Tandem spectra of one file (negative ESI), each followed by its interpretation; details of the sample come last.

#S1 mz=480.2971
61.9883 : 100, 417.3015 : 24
Best ion formula, uncertain: C26H42NO7-. Estimated probability 0.79. Collision energy 27.5.

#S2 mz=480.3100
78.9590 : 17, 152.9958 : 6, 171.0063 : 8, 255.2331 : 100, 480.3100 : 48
Likely formula C23H48NO7P ([M-H]-, ion C23H47NO7P-). Estimated probability 0.98. Collision energy 27.5.
Candidates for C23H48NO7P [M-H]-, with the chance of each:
30% CCCCCCCCCCCCCCCC(=O)OCC(O)COP(=O)(O)OCCN(C)C
70% something else

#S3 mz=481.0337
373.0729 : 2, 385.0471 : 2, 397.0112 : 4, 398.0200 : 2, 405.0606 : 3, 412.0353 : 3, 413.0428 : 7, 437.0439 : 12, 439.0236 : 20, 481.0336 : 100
Best ion formula, uncertain: C24H14ClO9-. Estimated probability 0.58. Collision energy 27.5.
Candidates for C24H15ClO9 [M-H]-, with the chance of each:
18% O=C1CC(c2ccc(O)c(Cl)c2)c2c(cc(O)c3c(=O)c(O)c(-c4ccc(O)c(O)c4)oc23)O1
82% something else

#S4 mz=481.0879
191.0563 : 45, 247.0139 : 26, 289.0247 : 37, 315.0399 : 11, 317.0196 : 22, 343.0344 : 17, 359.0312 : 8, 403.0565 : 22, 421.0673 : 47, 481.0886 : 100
Best ion formula, uncertain: C18H18ClN6O8-. Estimated probability 0.56. Collision energy 27.5.

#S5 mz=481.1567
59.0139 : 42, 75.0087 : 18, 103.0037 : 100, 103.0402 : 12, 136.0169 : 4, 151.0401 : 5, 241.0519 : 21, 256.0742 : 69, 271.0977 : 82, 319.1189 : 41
Ranked ion formulas (unconfirmed): C22H30N2O6PS-, score 0.13. By mass alone: 103.0037 C3H3O4-, 75.0087 C2H3O3-, 59.0139 C2H3O2-. Collision energy 27.5.

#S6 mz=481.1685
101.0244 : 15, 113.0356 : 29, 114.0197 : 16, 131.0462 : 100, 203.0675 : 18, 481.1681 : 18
Ranked ion formulas (unconfirmed): C18H29N2O13-, score 0.46. By mass alone: 114.0197 C4H4NO3-, 113.0356 C4H5N2O2-, 101.0244 C4H5O3-. Collision energy 27.5.

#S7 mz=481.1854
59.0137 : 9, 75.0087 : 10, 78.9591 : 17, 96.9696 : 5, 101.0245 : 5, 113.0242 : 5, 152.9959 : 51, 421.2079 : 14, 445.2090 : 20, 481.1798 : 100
Mass differences fit HCl to 445.2090. By mass alone: 101.0245 C4H5O3-, 75.0087 C2H3O3-, 59.0137 C2H3O2-. Collision energy 27.5.

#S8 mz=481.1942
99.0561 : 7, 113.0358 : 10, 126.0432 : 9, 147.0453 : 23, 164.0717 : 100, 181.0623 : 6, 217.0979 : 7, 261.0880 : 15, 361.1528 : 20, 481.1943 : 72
Ranked ion formulas (unconfirmed): C21H29N4O9-, score 0.17. By mass alone: 113.0358 C4H5N2O2-, 99.0561 C4H7N2O-. Collision energy 27.5.

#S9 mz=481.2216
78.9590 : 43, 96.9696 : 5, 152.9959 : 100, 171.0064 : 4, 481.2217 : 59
Ranked ion formulas (unconfirmed): C21H38O10P-, score 0.66. Top candidate: [M-H]- of C21H39O10P. Collision energy 27.5.

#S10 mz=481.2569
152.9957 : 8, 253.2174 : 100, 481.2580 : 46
Likely the lipid LPG 16:1 (C22H43O9P, [M-H]-). Estimated probability 0.87. Collision energy 27.5.

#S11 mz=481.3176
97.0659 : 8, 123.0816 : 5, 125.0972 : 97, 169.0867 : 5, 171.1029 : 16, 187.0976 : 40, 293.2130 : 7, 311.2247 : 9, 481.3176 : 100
By mass alone: 171.1029 C9H15O3-, 125.0972 C8H13O-, 97.0659 C6H9O-. Collision energy 27.5.

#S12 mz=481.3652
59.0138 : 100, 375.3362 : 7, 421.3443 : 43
Best ion formula, uncertain: C27H49N2O5-. Estimated probability 0.83. Collision energy 27.5.

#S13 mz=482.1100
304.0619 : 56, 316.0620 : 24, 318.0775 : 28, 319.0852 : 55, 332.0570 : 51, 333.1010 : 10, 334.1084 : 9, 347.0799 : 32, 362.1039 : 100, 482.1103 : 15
Ranked ion formulas (unconfirmed): C24H20NO10-, score 0.67. Top candidate: [M-H]- of C24H21NO10. Collision energy 27.5.

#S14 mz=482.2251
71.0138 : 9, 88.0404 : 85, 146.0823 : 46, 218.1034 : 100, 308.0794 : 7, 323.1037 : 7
By mass alone: 146.0823 C6H12NO3-, 88.0404 C3H6NO2-, 71.0138 C3H3O2-. Collision energy 27.5.

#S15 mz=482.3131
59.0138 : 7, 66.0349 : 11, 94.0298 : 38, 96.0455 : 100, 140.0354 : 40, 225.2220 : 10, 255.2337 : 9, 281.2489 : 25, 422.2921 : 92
Best ion formula, uncertain: C26H44NO7-. Estimated probability 0.65. Collision energy 27.5.

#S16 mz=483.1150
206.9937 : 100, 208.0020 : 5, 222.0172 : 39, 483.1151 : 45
Likely formula C21H24O13 ([M-H]-, ion C21H23O13-). Class: Coumarins and derivatives. Estimated probability 0.72. Collision energy 27.5.

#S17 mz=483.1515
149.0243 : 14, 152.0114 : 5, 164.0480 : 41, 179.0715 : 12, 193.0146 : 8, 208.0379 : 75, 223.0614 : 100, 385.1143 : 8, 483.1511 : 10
Best ion formula, uncertain: C22H27O12-. Estimated probability 0.81. Collision energy 27.5.

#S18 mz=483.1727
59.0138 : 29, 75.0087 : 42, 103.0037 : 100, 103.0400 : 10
Ranked ion formulas (unconfirmed): C19H31O14-, score 0.75; C20H27N4O10-, score 0.19. By mass alone: 103.0037 C3H3O4-, 75.0087 C2H3O3-, 59.0138 C2H3O2-. Collision energy 27.5.

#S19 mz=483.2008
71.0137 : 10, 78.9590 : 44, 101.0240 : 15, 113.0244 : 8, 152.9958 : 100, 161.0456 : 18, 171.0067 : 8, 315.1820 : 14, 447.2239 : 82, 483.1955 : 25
Mass differences fit HCl to 447.2239. By mass alone: 113.0244 C5H5O3-, 101.0240 C4H5O3-, 71.0137 C3H3O2-. Collision energy 27.5.

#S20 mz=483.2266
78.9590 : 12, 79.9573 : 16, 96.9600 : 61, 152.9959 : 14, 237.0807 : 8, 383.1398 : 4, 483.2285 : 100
Best ion formula, uncertain: C21H39O10S-. Estimated probability 0.64. Collision energy 27.5.

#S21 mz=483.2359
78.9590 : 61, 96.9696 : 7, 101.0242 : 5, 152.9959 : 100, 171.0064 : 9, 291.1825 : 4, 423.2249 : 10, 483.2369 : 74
A weak lead: LPA 18:1;O3, C21H41O10P, [M-H]-. Estimated probability 0.71. Collision energy 27.5.

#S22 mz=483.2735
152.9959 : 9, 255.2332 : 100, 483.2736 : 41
A weak lead: LPG 16:0, C22H45O9P, [M-H]-. Estimated probability 0.65. Collision energy 27.5.

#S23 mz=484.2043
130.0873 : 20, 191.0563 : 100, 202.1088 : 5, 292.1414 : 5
Ranked ion formulas (unconfirmed): C20H38NO8S2-, score 0.12. By mass alone: 130.0873 C6H12NO2-. Collision energy 27.5.

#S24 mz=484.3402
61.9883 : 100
Ranked ion formulas (unconfirmed): C23H51NO7P-, score 0.69. Collision energy 27.5.

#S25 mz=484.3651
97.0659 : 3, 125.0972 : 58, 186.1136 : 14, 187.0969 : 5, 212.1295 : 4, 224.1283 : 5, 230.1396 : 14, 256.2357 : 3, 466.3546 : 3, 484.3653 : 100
Best ion formula, uncertain: C27H50NO6-. Estimated probability 0.88. Collision energy 27.5.

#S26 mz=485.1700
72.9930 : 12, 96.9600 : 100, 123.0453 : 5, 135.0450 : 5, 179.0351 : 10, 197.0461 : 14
Ranked ion formulas (unconfirmed): C19H33O12S-, score 0.24. By mass alone: 72.9930 C2HO3-. Collision energy 27.5.

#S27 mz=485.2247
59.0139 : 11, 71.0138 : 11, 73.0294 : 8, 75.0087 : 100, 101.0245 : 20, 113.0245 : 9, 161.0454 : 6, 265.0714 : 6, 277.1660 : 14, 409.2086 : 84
Best ion formula, uncertain: C20H37O13-. Estimated probability 0.58. Collision energy 27.5.

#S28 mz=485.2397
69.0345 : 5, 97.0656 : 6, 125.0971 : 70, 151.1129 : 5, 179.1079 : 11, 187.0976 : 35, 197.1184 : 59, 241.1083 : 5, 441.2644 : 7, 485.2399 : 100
Ranked ion formulas (unconfirmed): C24H37O10-, score 0.90. Top candidate: [M-H]- of C24H38O10. By mass alone: 151.1129 C10H15O-, 125.0971 C8H13O-, 69.0345 C4H5O-. Collision energy 27.5.

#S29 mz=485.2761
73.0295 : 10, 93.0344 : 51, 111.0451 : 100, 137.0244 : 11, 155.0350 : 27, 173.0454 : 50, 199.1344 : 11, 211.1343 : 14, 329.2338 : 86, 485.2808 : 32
Best ion formula, uncertain: C25H41O9-. Estimated probability 0.85. Collision energy 27.5.

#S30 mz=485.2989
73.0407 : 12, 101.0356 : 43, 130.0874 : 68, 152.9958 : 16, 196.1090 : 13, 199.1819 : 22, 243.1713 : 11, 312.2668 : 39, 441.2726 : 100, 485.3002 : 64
By mass alone: 130.0874 C6H12NO2-, 101.0356 C3H5N2O2-, 73.0407 C2H5N2O-. Collision energy 27.5.

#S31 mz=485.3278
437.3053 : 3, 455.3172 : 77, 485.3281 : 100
Likely formula C30H46O5 ([M-H]-, ion C30H45O5-). Estimated probability 0.90. Collision energy 27.5.

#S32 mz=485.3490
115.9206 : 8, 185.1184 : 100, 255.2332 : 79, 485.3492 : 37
Best ion formula, uncertain: C27H49O7-. Estimated probability 0.73. Collision energy 27.5.
Candidates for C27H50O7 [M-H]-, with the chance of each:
20% CC(C)(C)C(C)(C)C(C(=O)O)C(O)(C(=O)O)C(C(=O)O)(C(C)(C)C(C)(C)C)C(C)(C)C(C)(C)C
4% 8-heptyl-9-hydroxyheptadecane-7,8,9-tricarboxylic acid, CCCCCCCC(C(=O)O)C(O)(C(=O)O)C(CCCCCCC)(CCCCCCC)C(=O)O
3% CCC(C)C(C)(C)C(C(=O)O)C(O)(C(=O)O)C(C(=O)O)(C(C)(C)C(C)CC)C(C)(C)C(C)CC
73% something else

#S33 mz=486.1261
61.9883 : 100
Ranked ion formulas (unconfirmed): C20H24NO13-, score 0.80. Collision energy 27.5.

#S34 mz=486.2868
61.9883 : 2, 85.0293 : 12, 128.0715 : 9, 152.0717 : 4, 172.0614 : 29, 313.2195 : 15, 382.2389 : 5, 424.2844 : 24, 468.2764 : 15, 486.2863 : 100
Mass differences fit H2O to 468.2764. By mass alone: 152.0717 C8H10NO2-, 128.0715 C6H10NO2-, 85.0293 C4H5O2-. Collision energy 27.5.

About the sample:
Species named by the depositors: Coptis chinensis
Acquired on: Q Exactive
Study: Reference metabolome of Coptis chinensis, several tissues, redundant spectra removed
